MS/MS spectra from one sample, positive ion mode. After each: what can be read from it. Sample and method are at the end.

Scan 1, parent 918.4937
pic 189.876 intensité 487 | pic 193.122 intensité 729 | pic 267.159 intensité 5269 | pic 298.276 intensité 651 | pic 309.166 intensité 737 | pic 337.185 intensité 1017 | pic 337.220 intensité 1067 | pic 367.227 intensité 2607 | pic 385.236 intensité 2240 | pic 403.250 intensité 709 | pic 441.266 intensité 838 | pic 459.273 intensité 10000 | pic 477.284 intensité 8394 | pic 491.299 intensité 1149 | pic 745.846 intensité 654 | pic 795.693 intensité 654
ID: Best ion formula, uncertain: C45H74NO18+. The selected precursor is its M+2 isotope peak. Estimated probability 0.57. tR 5.5 min.

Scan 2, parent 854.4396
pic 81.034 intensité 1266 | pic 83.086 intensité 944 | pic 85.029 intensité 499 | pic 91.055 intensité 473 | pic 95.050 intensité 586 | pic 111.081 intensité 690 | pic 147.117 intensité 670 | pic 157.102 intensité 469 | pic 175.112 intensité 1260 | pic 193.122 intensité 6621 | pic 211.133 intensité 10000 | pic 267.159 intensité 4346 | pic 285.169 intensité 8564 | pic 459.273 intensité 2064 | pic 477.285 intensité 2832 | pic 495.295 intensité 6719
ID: Best ion formula, uncertain: C39H68NO19+. Estimated probability 0.68. tR 5.5 min.
Assigned peaks: 81.034 C5H5O+; 83.086 C6H11+; 85.029 C4H5O2+; 91.055 C7H7+; 95.050 C6H7O+; 111.081 C7H11O+; 147.117 C11H15+; 157.102 C12H13+; 175.112 C12H15O+; 193.122 C12H17O2+; 211.133 C12H19O3+; 267.159 C15H23O4+; 285.169 C15H25O5+; 459.273 C27H39O6+; 477.285 C27H41O7+; 495.295 C27H43O8+

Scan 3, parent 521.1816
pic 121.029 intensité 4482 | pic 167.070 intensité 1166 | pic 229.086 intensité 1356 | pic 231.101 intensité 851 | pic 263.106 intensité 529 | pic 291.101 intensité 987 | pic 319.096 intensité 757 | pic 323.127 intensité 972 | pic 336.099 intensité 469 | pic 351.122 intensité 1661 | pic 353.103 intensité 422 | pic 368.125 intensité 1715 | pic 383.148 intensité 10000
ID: Likely formula C29H28O9 ([M+H]+, ion C29H29O9+). Estimated probability 0.70. tR 5.4 min.
Assigned peaks: 121.029 C7H5O2+; 167.070 C9H11O3+; 229.086 C14H13O3+; 231.101 C14H15O3+; 263.106 C18H15O2+; 291.101 C19H15O3+; 319.096 C20H15O4+; 323.127 C20H19O4+; 351.122 C21H19O5+; 353.103 C20H17O6+; 368.125 C21H20O6+•; 383.148 C22H23O6+

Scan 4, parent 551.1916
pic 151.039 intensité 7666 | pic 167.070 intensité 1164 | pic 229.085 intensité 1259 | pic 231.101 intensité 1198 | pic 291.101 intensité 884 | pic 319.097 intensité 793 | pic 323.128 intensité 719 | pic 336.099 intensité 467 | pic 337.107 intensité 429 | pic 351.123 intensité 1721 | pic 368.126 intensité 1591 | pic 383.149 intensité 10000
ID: Best ion formula, uncertain: C30H31O10+. Estimated probability 0.73. tR 5.4 min.
Assigned peaks: 151.039 C8H7O3+; 167.070 C9H11O3+; 229.085 C14H13O3+; 231.101 C14H15O3+; 291.101 C19H15O3+; 319.097 C20H15O4+; 323.128 C20H19O4+; 337.107 C20H17O5+; 351.123 C21H19O5+; 368.126 C21H20O6+•; 383.149 C22H23O6+

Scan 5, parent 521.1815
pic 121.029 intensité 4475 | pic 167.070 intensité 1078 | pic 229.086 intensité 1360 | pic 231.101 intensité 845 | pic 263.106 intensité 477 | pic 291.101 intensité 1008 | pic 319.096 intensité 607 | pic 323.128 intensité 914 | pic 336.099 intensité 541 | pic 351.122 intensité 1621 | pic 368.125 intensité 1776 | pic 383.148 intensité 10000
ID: Likely formula C29H28O9 ([M+H]+, ion C29H29O9+). Estimated probability 0.70. tR 5.4 min.
Assigned peaks: 121.029 C7H5O2+; 167.070 C9H11O3+; 229.086 C14H13O3+; 231.101 C14H15O3+; 263.106 C18H15O2+; 291.101 C19H15O3+; 319.096 C20H15O4+; 323.128 C20H19O4+; 351.122 C21H19O5+; 368.125 C21H20O6+•; 383.148 C22H23O6+

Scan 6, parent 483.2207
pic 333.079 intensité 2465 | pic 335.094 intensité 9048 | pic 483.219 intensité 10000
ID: Ranked ion formulas (unconfirmed): C22H36NaO10+ (62% of fragment height). tR 5.4 min.

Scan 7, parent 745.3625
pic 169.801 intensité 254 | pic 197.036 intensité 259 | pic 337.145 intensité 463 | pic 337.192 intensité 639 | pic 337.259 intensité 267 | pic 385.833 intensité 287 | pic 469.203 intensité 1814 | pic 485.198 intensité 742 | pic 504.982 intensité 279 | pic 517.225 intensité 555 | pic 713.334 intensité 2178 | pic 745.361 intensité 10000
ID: Ranked ion formulas (unconfirmed): C34H58NaO16+ (82% of fragment height). If right, neutral C34H58O16, [M+Na]+. If C34H58NaO16+: peaks explained: 713.334 C33H54NaO15+, 517.225 C22H38NaO12+, 485.198 C21H34NaO11+, 469.203 C21H34NaO10+, 337.259 C17H37O6+, 337.145 C21H21O4+. tR 5.6 min.

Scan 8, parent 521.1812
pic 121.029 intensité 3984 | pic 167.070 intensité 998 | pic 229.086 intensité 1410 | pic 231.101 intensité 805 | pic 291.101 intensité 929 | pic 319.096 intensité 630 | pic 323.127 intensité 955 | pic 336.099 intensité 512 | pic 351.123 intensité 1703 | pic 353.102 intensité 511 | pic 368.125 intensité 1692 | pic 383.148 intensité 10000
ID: Likely formula C29H28O9 ([M+H]+, ion C29H29O9+). Estimated probability 0.70. tR 5.5 min.
Assigned peaks: 121.029 C7H5O2+; 167.070 C9H11O3+; 229.086 C14H13O3+; 231.101 C14H15O3+; 291.101 C19H15O3+; 319.096 C20H15O4+; 323.127 C20H19O4+; 351.123 C21H19O5+; 353.102 C20H17O6+; 368.125 C21H20O6+•; 383.148 C22H23O6+

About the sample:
Sample origin: Goeppertia zebrina
Mass spectrometer: Orbitrap Fusion
Study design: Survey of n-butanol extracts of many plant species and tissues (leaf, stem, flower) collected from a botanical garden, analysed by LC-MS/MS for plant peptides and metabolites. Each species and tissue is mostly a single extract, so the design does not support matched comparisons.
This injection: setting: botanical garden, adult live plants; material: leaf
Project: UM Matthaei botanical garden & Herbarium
Tags: Plant peptides
